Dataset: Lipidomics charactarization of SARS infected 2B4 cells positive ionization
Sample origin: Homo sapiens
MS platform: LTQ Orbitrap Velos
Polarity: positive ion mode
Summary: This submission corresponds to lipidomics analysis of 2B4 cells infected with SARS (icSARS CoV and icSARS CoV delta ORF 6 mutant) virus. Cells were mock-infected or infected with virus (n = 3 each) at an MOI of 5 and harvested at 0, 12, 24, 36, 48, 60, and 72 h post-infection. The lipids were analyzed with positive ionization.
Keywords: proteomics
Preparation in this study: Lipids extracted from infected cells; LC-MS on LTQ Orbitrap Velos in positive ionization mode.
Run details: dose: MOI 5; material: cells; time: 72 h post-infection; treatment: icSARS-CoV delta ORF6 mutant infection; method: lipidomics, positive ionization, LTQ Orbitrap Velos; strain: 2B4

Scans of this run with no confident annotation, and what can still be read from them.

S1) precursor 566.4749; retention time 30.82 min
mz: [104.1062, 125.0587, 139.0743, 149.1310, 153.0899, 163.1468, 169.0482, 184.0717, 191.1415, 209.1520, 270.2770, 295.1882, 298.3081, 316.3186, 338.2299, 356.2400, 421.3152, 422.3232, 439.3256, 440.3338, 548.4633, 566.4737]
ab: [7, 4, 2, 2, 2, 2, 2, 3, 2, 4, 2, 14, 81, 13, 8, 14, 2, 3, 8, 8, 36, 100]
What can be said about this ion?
Neutral losses: H2O to 548.4633. Formula candidates: C34H64NO5+ 0.88. The first would be C34H63NO5 as [M+H]+. Under C34H64NO5+: fragment formulas: 548.4633 C34H62NO4+, 440.3338 C25H46NO5+, 356.2400 C19H34NO5+, 338.2299 C19H32NO4+, 316.3186 C19H42NO2+, 298.3081 C19H40NO+, 295.1882 C17H27O4+, 209.1520 C13H21O2+, 125.0587 C7H9O2+, 104.1062 C5H14NO+.

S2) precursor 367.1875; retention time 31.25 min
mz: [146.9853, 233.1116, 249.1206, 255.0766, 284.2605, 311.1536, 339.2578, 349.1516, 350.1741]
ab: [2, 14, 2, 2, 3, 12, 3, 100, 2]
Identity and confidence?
Composition C23H27O4+; not identified further. A better scan would help confirm this. Some main peaks are unassigned, so the spectrum may be mixed.

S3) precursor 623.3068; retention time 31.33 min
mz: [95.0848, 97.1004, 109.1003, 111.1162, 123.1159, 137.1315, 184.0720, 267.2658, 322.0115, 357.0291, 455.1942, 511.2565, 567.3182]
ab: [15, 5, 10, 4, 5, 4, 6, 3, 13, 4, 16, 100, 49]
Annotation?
By mass alone: 123.1159 C9H15+, 109.1003 C8H13+, 97.1004 C7H13+, 95.0848 C7H11+. Formula candidates: C38H43N2O6+ 0.16.

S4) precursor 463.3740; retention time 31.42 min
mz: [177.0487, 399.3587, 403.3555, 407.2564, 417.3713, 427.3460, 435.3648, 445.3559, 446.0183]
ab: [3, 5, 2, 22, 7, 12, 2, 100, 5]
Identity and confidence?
Composition C29H51O4+; not identified further. A better scan would help confirm this. Some main peaks are unassigned, so the spectrum may be mixed.

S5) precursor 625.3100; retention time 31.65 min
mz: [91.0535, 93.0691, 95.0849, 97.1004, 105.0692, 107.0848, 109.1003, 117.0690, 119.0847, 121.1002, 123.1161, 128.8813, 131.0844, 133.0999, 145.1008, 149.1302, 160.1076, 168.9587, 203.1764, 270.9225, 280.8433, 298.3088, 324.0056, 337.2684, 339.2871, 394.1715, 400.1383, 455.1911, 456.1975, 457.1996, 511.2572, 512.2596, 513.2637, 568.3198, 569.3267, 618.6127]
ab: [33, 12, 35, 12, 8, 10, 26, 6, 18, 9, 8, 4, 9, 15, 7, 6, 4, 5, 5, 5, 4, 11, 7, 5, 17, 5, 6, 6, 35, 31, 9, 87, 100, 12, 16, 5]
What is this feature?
By mass alone: 133.0999 C10H13+, 131.0844 C10H11+, 123.1161 C9H15+, 121.1002 C9H13+, 119.0847 C9H11+, 117.0690 C9H9+, 109.1003 C8H13+, 107.0848 C8H11+, 105.0692 C8H9+, 97.1004 C7H13+, 95.0849 C7H11+, 93.0691 C7H9+, 91.0535 C7H7+. Commonly read as 91.0535 (benzyl or tropylium), though other structures fit.

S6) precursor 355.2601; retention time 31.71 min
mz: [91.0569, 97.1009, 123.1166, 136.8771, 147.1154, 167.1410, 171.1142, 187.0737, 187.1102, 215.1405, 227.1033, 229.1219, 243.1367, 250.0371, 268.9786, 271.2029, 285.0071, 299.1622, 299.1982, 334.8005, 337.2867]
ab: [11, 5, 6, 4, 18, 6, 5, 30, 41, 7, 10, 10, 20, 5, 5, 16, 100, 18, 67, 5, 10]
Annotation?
Tentative composition C24H35O2+. A better scan would help confirm this.
Peaks:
  m/z 97.1009 C7H13+
  m/z 123.1166 C9H15+
  m/z 147.1154 C11H15+
  m/z 167.1410 C11H19O+
  m/z 187.0737 C12H11O2+
  m/z 187.1102 C13H15O+
  m/z 215.1405 C15H19O+
  m/z 243.1367 C16H19O2+
  m/z 271.2029 C19H27O+ (C5H8O lost)
  m/z 299.1982 C20H27O2+ (C4H8 lost)

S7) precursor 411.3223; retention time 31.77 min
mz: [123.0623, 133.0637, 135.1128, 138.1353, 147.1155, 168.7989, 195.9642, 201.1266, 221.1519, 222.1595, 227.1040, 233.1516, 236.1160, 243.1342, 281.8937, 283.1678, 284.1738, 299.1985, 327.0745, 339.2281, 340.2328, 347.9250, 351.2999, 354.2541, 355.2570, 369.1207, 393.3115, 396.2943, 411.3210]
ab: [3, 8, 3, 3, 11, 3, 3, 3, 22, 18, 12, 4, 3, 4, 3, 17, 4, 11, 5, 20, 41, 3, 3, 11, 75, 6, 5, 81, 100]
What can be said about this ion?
Tentative composition C28H43O2+.

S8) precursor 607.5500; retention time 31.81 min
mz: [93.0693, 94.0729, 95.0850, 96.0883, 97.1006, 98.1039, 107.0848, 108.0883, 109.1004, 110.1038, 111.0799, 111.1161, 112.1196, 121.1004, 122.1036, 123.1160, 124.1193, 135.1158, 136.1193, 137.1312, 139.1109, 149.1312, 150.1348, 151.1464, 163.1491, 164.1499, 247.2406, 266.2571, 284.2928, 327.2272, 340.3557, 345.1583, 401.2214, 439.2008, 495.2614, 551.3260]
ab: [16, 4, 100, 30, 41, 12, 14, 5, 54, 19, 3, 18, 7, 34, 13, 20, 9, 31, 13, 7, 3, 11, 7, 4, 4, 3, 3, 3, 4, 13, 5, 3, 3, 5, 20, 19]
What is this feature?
By mass alone: 149.1312 C11H17+, 137.1312 C10H17+, 135.1158 C10H15+, 123.1160 C9H15+, 121.1004 C9H13+, 111.1161 C8H15+, 109.1004 C8H13+, 107.0848 C8H11+, 97.1006 C7H13+, 95.0850 C7H11+, 93.0693 C7H9+.
